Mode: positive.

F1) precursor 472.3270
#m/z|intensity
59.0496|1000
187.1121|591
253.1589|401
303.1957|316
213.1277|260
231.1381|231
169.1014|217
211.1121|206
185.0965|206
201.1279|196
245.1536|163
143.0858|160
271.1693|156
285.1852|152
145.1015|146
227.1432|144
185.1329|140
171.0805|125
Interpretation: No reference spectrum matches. Tentative formulas, best first: C25H46NO7+ (86% of fragment height). Under C25H46NO7+: main product ions: 253.1589 C18H21O+, 245.1536 C16H21O2+, 231.1381 C15H19O2+, 227.1432 C16H19O+, 213.1277 C15H17O+, 211.1121 C15H15O+, 201.1279 C14H17O+, 187.1121 C13H15O+, 185.1329 C14H17+, 185.0965 C13H13O+, 171.0805 C12H11O+, 169.1014 C13H13+, 145.1015 C11H13+, 143.0858 C11H11+, 59.0496 C3H7O+. Retention time: 226 s.

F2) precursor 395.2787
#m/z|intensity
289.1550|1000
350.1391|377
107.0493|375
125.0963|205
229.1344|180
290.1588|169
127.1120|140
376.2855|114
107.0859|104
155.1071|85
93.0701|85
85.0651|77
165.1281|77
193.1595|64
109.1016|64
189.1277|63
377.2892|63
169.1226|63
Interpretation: Best ion formula, uncertain: C23H39O5+. Much of the strong signal is not assigned to this ion. Retention time: 250 s.

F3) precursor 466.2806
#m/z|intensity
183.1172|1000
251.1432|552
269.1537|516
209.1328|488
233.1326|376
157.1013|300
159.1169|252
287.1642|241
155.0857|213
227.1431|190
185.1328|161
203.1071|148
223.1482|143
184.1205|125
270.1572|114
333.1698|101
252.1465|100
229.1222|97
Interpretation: [M+NH4]+ of C25H36O7; a weak lead is CCC(C)(C)C(=O)OC1CC(C(=O)O)C=C2C=CC(C)C(CCC3CC(O)CC(=O)O3)C21 or something close to it. (p = 0.50). Retention time: 261 s.
Possible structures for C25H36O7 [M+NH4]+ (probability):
- CCC(C)(C)C(=O)OC1CC(C(=O)O)C=C2C=CC(C)C(CCC3CC(O)CC(=O)O3)C21, p=26%
- CCC(C)(C)C(=O)OC1(C(=O)O)CC=CC2=CCC(C)C(CCC3CC(O)CC(=O)O3)C21, p=4%
- none of these, p=70%
Annotated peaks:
- 333.1698: C19H25O5+ (loss of C6H15NO2)
- 287.1642: C18H23O3+ (loss of C7H17NO4)
- 251.1432: C18H19O+
- 233.1326: C18H17+
- 229.1222: C15H17O2+
- 227.1431: C16H19O+
- 223.1482: C17H19+
- 209.1328: C16H17+
- 203.1071: C13H15O2+
- 185.1328: C14H17+
- 183.1172: C14H15+
- 159.1169: C12H15+
- 157.1013: C12H13+
- 155.0857: C12H11+

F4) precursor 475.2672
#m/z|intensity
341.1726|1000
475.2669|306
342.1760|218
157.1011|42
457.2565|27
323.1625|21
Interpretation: Likely formula C25H40O7 ([M+Na]+, ion C25H40NaO7+). (p = 0.77). Retention time: 253 s.
Possible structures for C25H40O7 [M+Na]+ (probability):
- CCC(C)(C)C(=O)OC1CC(CO)C=C2C=CC(C)C(CCC(O)CC(O)CC(=O)O)C21, p=30%
- CCC(C)(C)C(=O)OC1CC(C)C(O)C2=CC(O)C(C)C(CCC3CC(O)CC(=O)O3)C21, p=22%
- none of these, p=48%
Annotated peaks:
- 475.2669: C25H40NaO7+ (precursor)
- 341.1726: C19H26NaO4+ (loss of C6H14O3)
- 157.1011: C12H13+

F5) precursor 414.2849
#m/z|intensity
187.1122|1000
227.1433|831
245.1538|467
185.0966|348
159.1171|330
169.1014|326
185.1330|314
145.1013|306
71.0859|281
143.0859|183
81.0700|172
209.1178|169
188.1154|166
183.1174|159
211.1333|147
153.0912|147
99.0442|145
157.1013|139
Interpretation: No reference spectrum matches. Tentative formulas, best first: C22H40NO6+ (86% of fragment height). Low-mass fragments fit 169.1014 C13H13+, 159.1171 C12H15+, 157.1013 C12H13+, 145.1013 C11H13+, 143.0859 C11H11+, 99.0442 C5H7O2+, 81.0700 C6H9+, 71.0859 C5H11+. Retention time: 209 s.

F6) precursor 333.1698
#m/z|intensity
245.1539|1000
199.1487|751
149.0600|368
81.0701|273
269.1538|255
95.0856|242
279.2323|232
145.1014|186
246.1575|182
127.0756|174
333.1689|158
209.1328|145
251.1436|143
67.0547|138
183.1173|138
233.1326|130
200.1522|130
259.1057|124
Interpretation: Likely formula C19H24O5 ([M+H]+, ion C19H25O5+). (p = 0.79). Retention time: 242 s.
Annotated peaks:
- 333.1689: C19H25O5+ (precursor)
- 269.1538: C18H21O2+ (loss of CH2O2 + H2O)
- 251.1436: C18H19O+ (loss of CH6O4)
- 245.1539: C16H21O2+ (loss of C3H4O3)
- 233.1326: C18H17+ (loss of CH8O5)
- 209.1328: C16H17+ (loss of C3H8O5)
- 199.1487: C15H19+ (loss of C4H6O5)
- 183.1173: C14H15+ (loss of C5H10O5)
- 149.0600: C9H9O2+ (loss of C10H16O3)
- 145.1014: C11H13+ (loss of C8H12O5)
- 127.0756: C7H11O2+
- 95.0856: C7H11+
- 81.0701: C6H9+
- 67.0547: C5H7+

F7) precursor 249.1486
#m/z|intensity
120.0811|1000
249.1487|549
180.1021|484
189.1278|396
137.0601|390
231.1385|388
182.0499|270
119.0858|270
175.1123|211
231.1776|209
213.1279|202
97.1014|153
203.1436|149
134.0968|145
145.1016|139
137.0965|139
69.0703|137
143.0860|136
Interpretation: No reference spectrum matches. No formula scored well. Losses from the precursor: H2O to 231.1385, 2 H2O to 213.1279, CH2O2 to 203.1436, C2H4O2 to 189.1278. Low-mass fragments fit 145.1016 C11H13+, 143.0860 C11H11+, 137.0965 C9H13O+, 119.0858 C9H11+, 97.1014 C7H13+, 69.0703 C5H9+. Retention time: 231 s.

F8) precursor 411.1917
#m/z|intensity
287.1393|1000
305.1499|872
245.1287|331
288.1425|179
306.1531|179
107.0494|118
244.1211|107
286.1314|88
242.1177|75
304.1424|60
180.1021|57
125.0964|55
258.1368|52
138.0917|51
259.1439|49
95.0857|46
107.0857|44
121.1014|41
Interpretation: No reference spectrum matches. Tentative formulas, best first: C23H27N2O5+ (88% of fragment height). If right, neutral C23H26N2O5, [M+H]+. Under C23H27N2O5+: assigned ions: 305.1499 C16H21N2O4+, 287.1393 C16H19N2O3+, 259.1439 C15H19N2O2+, 245.1287 C14H17N2O2+, 242.1177 C15H16NO2+, 180.1021 C10H14NO2+, 138.0917 C8H12NO+, 125.0964 C8H13O+, 121.1014 C9H13+, 107.0857 C8H11+, 107.0494 C7H7O+, 95.0857 C7H11+. Retention time: 216 s.

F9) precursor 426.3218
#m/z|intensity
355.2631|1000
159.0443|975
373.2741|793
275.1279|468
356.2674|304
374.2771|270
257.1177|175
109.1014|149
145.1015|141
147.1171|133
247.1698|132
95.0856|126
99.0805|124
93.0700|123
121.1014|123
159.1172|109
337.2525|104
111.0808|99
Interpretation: Likely cholic acid, CC(CCC(=O)O)C1CCC2C3C(O)CC4CC(O)CCC4(C)C3CC(O)C12C or a close isomer (C24H40O5, [M+NH4]+). Likely class: Steroids and steroid derivatives. (p = 0.86). Retention time: 257 s.
Possible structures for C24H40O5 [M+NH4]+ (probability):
- Muricholic acid, CC(CCC(=O)O)C1CCC2C3C(O)C(O)C4CC(O)CCC4(C)C3CCC12C, p=16%
- cholic acid, CC(CCC(=O)O)C1CCC2C3C(O)CC4CC(O)CCC4(C)C3CC(O)C12C, p=11%
- CC(CCC(=O)O)C1CCC2C3C(O)CC4CC(O)CCC4(C)C3C(O)CC12C, p=10%
- 3a,4b,12a-Trihydroxy-5b-cholanoic acid, CC(CCC(=O)O)C1CCC2C3CCC4C(O)C(O)CCC4(C)C3CC(O)C12C, p=7%
- CC(CCC(=O)O)C1CC(O)C2C3CCC4CC(O)CCC4(C)C3C(O)CC12C, p=7%
- none of these, p=49%
Annotated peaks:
- 373.2741: C24H37O3+ (loss of 2 H2O + NH3)
- 355.2631: C24H35O2+ (loss of H9NO3)
- 337.2525: C24H33O+ (loss of H11NO4)
- 159.1172: C12H15+
- 159.0443: C10H7O2+
- 147.1171: C11H15+
- 145.1015: C11H13+
- 121.1014: C9H13+
- 111.0808: C7H11O+
- 109.1014: C8H13+
- 99.0805: C6H11O+
- 95.0856: C7H11+
- 93.0700: C7H9+

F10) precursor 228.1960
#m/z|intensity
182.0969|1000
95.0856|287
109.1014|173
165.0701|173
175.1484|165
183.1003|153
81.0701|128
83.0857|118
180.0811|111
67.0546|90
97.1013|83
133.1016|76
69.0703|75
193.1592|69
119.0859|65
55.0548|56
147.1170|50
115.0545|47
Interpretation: Ion formula C13H26NO2+; adduct and structure open. Much of the strong signal is not assigned to this ion. Retention time: 254 s.

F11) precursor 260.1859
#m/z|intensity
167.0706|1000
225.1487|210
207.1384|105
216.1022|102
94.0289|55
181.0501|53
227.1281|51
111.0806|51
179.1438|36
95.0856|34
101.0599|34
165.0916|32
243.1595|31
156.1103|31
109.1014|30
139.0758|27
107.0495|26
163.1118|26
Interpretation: Best ion formula, uncertain: C13H26NO4+. Much of the strong signal is not assigned to this ion. Retention time: 202 s.

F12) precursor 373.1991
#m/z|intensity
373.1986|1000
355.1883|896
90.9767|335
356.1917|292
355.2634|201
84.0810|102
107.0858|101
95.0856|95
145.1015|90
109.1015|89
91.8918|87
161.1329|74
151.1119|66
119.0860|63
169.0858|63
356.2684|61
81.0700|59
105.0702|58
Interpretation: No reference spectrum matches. No formula scored well. Losses from the precursor: H2O to 355.1883. Low-mass fragments fit 161.1329 C12H17+, 151.1119 C10H15O+, 145.1015 C11H13+, 119.0860 C9H11+, 109.1015 C8H13+, 107.0858 C8H11+, 105.0702 C8H9+, 95.0856 C7H11+, 84.0810 C5H10N+, 81.0700 C6H9+. Retention time: 257 s.

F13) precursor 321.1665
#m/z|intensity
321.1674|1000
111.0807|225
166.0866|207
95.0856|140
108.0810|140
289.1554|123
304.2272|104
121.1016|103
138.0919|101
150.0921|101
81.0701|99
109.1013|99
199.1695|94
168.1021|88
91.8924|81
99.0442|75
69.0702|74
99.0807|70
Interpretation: Best ion formula, uncertain: C13H25N2O7+. This spectrum alone may not be enough to confirm it. (p = 0.71). Retention time: 217 s.
Annotated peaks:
- 321.1674: C13H25N2O7+ (precursor)
- 199.1695: C12H23O2+ (loss of CH2N2O5)
- 168.1021: C9H14NO2+ (loss of C4H11NO5)
- 166.0866: C9H12NO2+ (loss of C4H13NO5)
- 150.0921: C9H12NO+ (loss of C4H13NO6)
- 138.0919: C8H12NO+ (loss of C5H13NO6)
- 121.1016: C9H13+
- 111.0807: C7H11O+
- 109.1013: C8H13+
- 108.0810: C7H10N+
- 99.0807: C6H11O+
- 99.0442: C5H7O2+
- 95.0856: C7H11+
- 81.0701: C6H9+
- 69.0702: C5H9+

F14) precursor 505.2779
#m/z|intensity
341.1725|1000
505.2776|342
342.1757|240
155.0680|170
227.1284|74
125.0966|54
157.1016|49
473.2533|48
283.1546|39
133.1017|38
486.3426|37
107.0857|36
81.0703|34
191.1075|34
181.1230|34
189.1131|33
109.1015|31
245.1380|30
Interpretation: Best ion formula, uncertain: C26H42NaO8+. (p = 0.51). Retention time: 247 s.
Annotated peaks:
- 505.2776: C26H42NaO8+ (precursor)
- 473.2533: C25H38NaO7+ (loss of CH4O)
- 341.1725: C19H26NaO4+ (loss of C7H16O4)
- 227.1284: C12H19O4+
- 157.1016: C12H13+
- 155.0680: C6H12NaO3+
- 125.0966: C8H13O+

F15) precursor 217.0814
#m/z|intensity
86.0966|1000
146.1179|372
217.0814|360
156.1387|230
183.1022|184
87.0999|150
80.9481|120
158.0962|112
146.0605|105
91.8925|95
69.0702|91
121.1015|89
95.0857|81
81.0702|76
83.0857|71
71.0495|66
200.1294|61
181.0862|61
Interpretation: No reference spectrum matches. No formula scored well. Low-mass fragments fit 86.0966 C5H12N+, 71.0495 C4H7O+. Often a marker: 86.0966 (leucine or isoleucine immonium); isomers are possible. Retention time: 221 s.

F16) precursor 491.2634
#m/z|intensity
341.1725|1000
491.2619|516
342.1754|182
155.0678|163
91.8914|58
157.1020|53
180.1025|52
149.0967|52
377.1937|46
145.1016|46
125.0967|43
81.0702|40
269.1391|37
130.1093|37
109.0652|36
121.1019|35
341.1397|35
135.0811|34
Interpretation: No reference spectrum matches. No formula scored well. Low-mass fragments fit 157.1020 C12H13+, 149.0967 C10H13O+. Retention time: 222 s.

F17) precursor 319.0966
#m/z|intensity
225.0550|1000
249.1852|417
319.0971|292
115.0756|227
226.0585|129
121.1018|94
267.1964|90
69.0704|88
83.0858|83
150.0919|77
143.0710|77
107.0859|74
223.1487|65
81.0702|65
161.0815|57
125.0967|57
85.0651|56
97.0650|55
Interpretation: Likely formula C20H14O4 ([M+H]+, ion C20H15O4+). (p = 0.87). Retention time: 237 s.
Possible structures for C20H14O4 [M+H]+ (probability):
- Phenolphthalein, O=C1OC(c2ccc(O)cc2)(c2ccc(O)cc2)c2ccccc21, p=34%
- Diphenyl-phthalate, O=C(Oc1ccccc1)c1ccccc1C(=O)Oc1ccccc1, p=10%
- none of these, p=56%
Annotated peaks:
- 319.0971: C20H15O4+ (precursor)
- 225.0550: C14H9O3+ (loss of C6H6O)

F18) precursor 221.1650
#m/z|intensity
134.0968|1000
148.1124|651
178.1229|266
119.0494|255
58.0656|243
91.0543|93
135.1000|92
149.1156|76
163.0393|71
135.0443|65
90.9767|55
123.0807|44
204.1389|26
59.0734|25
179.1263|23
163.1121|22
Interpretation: Likely formula C13H20N2O ([M+H]+, ion C13H21N2O+). (p = 0.70). Retention time: 219 s.
Annotated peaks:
- 178.1229: C11H16NO+ (loss of C2H5N)
- 148.1124: C10H14N+ (loss of C3H7NO)
- 134.0968: C9H12N+ (loss of C4H9NO)
- 123.0807: C8H11O+ (loss of C5H10N2)
- 119.0494: C8H7O+ (loss of C5H14N2)
- 91.0543: C7H7+ (loss of C6H14N2O)
- 58.0656: C3H8N+ (loss of C10H13NO)

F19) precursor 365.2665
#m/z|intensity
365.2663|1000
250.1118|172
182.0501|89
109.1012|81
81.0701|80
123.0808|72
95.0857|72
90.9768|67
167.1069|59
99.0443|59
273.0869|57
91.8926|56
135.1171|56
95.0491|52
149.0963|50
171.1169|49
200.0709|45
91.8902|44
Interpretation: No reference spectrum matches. No formula scored well. Low-mass fragments fit 135.1171 C10H15+, 123.0808 C8H11O+, 109.1012 C8H13+, 99.0443 C5H7O2+, 95.0857 C7H11+, 81.0701 C6H9+. Retention time: 238 s.

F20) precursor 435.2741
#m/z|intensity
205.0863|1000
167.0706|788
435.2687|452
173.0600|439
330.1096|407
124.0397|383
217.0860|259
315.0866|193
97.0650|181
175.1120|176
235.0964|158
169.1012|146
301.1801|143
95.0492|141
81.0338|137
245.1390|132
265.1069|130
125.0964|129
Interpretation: Best ion formula, uncertain: C25H39O6+. (p = 0.58). Retention time: 208 s.
Annotated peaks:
- 301.1801: C19H25O3+ (loss of C6H14O3)
- 265.1069: C14H17O5+ (loss of C11H22O)
- 245.1390: C12H21O5+ (loss of C13H18O)
- 235.0964: C13H15O4+
- 217.0860: C13H13O3+
- 205.0863: C12H13O3+
- 175.1120: C12H15O+
- 173.0600: C11H9O2+
- 169.1012: C13H13+
- 167.0706: C9H11O3+
- 125.0964: C8H13O+
- 97.0650: C6H9O+
- 95.0492: C6H7O+
- 81.0338: C5H5O+

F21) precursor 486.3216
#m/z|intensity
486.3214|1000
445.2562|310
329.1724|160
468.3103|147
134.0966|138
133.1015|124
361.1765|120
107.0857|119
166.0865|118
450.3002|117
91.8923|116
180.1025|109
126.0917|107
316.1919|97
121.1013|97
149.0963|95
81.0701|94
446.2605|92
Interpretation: Best ion formula, uncertain: C29H44NO5+. (p = 0.63). Retention time: 231 s.
Possible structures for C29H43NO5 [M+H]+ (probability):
- Delaminomycin C, CCC(O)C(C)C=CC=CC(O)CC1C=CC2CC(C)CC(C)C2C1(C)C(O)=C1C(=O)CNC1=O, p=14%
- CC12CCC3C(CCC4(O)CC(O)CCC34C=NC3CCCCC3)C1(O)CCC2C1=CC(=O)OC1, p=10%
- CC1CC(=O)C2CC(O)C3C(C)(CC45OC(=O)CC3(C)C4(C)CCC34CC(C)CC(CN35)O4)C2C1, p=3%
- none of these, p=73%
Annotated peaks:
- 486.3214: C29H44NO5+ (precursor)
- 468.3103: C29H42NO4+ (loss of H2O)
- 450.3002: C29H40NO3+ (loss of 2 H2O)
- 316.1919: C19H26NO3+ (loss of C10H18O2)
- 180.1025: C10H14NO2+
- 166.0865: C9H12NO2+
- 149.0963: C10H13O+
- 134.0966: C9H12N+
- 133.1015: C10H13+
- 126.0917: C7H12NO+
- 121.1013: C9H13+
- 107.0857: C8H11+
- 81.0701: C6H9+

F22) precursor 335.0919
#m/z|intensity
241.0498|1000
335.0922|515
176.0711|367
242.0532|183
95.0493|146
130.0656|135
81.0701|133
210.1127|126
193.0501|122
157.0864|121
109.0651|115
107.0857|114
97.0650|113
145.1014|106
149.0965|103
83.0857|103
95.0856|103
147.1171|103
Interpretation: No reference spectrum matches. Tentative formulas, best first: C12H19N2O7S+ (96% of fragment height). Low-mass fragments fit 157.0864 C8H13O3+, 149.0965 C10H13O+, 130.0656 C9H8N+, 109.0651 C7H9O+, 107.0857 C8H11+, 97.0650 C6H9O+, 95.0856 C7H11+, 95.0493 C6H7O+, 83.0857 C6H11+, 81.0701 C6H9+. Retention time: 212 s.

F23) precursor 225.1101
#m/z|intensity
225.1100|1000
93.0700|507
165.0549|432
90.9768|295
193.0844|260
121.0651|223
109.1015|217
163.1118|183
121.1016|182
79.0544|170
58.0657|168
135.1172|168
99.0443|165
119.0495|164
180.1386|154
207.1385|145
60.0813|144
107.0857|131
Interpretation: Likely formula C10H18O4 ([M+Na]+, ion C10H18NaO4+). This scan alone may not settle the call. (p = 0.75). Retention time: 219 s.
Annotated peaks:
- 225.1100: C10H18NaO4+ (precursor)
- 193.0844: C9H14NaO3+ (loss of CH4O)
- 121.1016: C9H13+ (loss of CH5NaO4)
- 121.0651: C8H9O+ (loss of C2H9NaO3)
- 119.0495: C8H7O+ (loss of C2H11NaO3)
- 109.1015: C8H13+ (loss of C2H5NaO4)
- 107.0857: C8H11+ (loss of C2H7NaO4)
- 99.0443: C5H7O2+ (loss of C5H11NaO2)
- 93.0700: C7H9+ (loss of C3H9NaO4)
- 79.0544: C6H7+ (loss of C4H11NaO4)

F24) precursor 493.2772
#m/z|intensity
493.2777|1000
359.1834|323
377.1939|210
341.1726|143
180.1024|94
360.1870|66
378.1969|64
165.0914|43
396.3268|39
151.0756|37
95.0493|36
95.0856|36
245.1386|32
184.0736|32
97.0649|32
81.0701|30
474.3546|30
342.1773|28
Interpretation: Best ion formula, uncertain: C25H42NaO8+. (p = 0.78). Retention time: 208 s.
Annotated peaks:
- 493.2777: C25H42NaO8+ (precursor)
- 377.1939: C19H30NaO6+ (loss of C6H12O2)
- 359.1834: C19H28NaO5+ (loss of C6H14O3)
- 245.1386: C12H21O5+
- 165.0914: C10H13O2+
- 151.0756: C9H11O2+
- 97.0649: C6H9O+
- 95.0856: C7H11+
- 95.0493: C6H7O+
- 81.0701: C6H9+

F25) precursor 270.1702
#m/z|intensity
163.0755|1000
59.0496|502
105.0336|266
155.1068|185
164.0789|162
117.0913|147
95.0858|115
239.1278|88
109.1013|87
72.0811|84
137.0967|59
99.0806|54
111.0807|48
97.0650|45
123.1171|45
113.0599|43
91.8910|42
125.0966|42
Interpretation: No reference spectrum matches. Tentative formulas, best first: C14H24NO4+ (76% of fragment height). Low-mass fragments fit 137.0967 C9H13O+, 117.0913 C6H13O2+, 109.1013 C8H13+, 99.0806 C6H11O+, 95.0858 C7H11+, 72.0811 C4H10N+, 59.0496 C3H7O+. Retention time: 234 s.

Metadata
Sample origin: Homo sapiens
Acquired on: Q Exactive
Study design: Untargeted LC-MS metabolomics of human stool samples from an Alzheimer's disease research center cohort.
Material: stool
Data set: U19 Stanford ADRC Samples
